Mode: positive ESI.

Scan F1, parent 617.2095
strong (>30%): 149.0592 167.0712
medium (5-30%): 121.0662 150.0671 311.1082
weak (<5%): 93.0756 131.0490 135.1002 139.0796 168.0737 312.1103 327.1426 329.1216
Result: Tentative composition C27H37O16+. Retention time: 7.3 min.
Peak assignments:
  m/z 311.1082 C22H15O2+
  m/z 167.0712 C9H11O3+
  m/z 149.0592 C9H9O2+
  m/z 121.0662 C8H9O+

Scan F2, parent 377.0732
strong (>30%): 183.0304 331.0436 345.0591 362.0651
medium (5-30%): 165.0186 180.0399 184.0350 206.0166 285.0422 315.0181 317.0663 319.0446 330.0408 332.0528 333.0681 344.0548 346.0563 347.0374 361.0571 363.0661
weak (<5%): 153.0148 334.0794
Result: Reads as metal adduct ion. Retention time: 8.4 min.

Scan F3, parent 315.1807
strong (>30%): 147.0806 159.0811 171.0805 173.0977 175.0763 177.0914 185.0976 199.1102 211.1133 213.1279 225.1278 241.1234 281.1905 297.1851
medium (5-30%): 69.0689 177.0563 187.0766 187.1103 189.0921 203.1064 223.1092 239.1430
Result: Probably not a sample metabolite as such: calcium adduct ion, CaC14H31N2OS+. Retention time: 9.0 min.

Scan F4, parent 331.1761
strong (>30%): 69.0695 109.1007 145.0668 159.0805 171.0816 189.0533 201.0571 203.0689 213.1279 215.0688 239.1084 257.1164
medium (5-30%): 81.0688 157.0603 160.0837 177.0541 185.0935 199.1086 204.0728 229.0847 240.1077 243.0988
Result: Probably not a sample metabolite as such: calcium adduct ion, CaC15H31O5+. Retention time: 9.1 min.

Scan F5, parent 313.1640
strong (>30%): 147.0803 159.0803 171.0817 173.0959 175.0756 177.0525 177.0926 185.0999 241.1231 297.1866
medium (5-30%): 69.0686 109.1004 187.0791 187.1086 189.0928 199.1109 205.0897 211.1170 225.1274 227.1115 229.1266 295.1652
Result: Tentative composition C16H25O6+. This spectrum alone may not be enough to confirm it. Some main peaks are unassigned, so the spectrum may be mixed. Retention time: 9.1 min.

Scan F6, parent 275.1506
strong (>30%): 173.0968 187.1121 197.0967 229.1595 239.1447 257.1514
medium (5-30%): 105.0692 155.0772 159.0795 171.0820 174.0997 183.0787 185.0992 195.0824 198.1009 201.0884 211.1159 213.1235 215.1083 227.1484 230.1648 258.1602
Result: Probably not a sample metabolite as such: calcium adduct ion, CaC12H27O4+. Retention time: 9.5 min.

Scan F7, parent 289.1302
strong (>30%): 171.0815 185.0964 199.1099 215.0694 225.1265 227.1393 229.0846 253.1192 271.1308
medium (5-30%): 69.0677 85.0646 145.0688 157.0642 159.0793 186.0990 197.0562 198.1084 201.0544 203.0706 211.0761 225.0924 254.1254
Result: Probably not a sample metabolite as such: calcium adduct ion, CaC15H23NO2+. Retention time: 9.9 min.

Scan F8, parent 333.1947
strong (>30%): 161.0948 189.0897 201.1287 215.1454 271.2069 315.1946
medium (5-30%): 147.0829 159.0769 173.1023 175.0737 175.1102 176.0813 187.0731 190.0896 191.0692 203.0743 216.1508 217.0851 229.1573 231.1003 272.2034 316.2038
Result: Probably not a sample metabolite as such: calcium adduct ion, CaC18H31NO2+. Retention time: 11.0 min.

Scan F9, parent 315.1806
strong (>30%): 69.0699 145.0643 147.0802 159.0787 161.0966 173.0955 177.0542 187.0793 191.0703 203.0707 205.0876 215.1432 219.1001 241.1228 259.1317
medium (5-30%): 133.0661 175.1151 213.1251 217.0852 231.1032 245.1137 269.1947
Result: Probably not a sample metabolite as such: calcium adduct ion, CaC13H32O4Na+. Retention time: 12.7 min.

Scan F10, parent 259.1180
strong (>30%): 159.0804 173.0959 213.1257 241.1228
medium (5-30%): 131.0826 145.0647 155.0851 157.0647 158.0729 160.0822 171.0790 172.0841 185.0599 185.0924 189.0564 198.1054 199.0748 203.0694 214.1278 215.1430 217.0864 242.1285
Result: Probably not a sample metabolite as such: calcium adduct ion, CaC11H23O4+. Retention time: 12.8 min.

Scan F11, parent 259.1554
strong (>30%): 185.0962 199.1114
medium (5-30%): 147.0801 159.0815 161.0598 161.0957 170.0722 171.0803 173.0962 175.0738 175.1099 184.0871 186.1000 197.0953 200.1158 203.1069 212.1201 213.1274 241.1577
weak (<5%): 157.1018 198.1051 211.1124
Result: Probably not a sample metabolite as such: calcium adduct ion, CaC12H27O3+. Retention time: 13.0 min.

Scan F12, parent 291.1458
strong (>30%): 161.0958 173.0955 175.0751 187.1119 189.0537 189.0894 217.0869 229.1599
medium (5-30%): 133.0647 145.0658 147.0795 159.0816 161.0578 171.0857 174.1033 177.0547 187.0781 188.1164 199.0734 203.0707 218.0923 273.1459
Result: Probably not a sample metabolite as such: calcium adduct ion, CaC12H27O5+. Retention time: 13.3 min.

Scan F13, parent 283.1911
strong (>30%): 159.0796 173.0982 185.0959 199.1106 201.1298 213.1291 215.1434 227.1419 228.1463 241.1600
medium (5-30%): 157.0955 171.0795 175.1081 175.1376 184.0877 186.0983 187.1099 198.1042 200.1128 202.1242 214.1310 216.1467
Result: Probably not a sample metabolite as such: calcium adduct ion, CaC13H29N3O+. Retention time: 13.4 min.

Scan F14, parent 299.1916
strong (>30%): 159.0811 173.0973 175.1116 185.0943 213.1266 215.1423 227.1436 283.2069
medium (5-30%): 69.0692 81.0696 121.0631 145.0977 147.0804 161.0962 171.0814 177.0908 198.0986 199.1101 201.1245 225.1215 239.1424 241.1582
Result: Probably not a sample metabolite as such: calcium adduct ion, CaC15H31O3+. Retention time: 13.4 min.

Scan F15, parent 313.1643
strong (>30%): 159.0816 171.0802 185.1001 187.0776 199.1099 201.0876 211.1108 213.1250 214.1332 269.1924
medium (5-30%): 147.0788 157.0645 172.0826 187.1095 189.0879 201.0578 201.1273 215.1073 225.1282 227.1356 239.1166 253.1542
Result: Probably not a sample metabolite as such: calcium adduct ion, CaC15H29O4+. Retention time: 13.8 min.

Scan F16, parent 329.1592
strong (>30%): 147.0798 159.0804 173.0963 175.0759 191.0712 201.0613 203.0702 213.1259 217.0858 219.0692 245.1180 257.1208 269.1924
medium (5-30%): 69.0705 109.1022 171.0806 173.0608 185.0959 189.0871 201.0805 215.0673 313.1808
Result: Probably not a sample metabolite as such: calcium adduct ion, CaC15H29O5+. Retention time: 13.9 min.

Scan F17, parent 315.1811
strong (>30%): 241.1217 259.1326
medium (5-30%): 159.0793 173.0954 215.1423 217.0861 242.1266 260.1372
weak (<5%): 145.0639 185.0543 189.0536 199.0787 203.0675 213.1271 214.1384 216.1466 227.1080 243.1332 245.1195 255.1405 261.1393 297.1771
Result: Probably not a sample metabolite as such: calcium adduct ion, CaC13H32O4Na+. Retention time: 16.1 min.

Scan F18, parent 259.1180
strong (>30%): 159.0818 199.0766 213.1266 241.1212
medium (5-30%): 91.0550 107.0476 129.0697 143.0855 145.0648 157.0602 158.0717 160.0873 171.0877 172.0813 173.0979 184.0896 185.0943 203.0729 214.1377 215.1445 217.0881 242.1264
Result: Probably not a sample metabolite as such: calcium adduct ion, CaC11H23O4+. Retention time: 16.1 min.

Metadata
Sample origin: Eremophila neglecta
Mass spectrometer: micrOTOF-Q II
Phylogenetic clade: h
Material: leaf extract
Setting: eremean
Study: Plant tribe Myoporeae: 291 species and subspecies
Keywords: Eremophila, Scrophulariaceae, Myoporeae, diterpenoid, serrulatane, viscidane
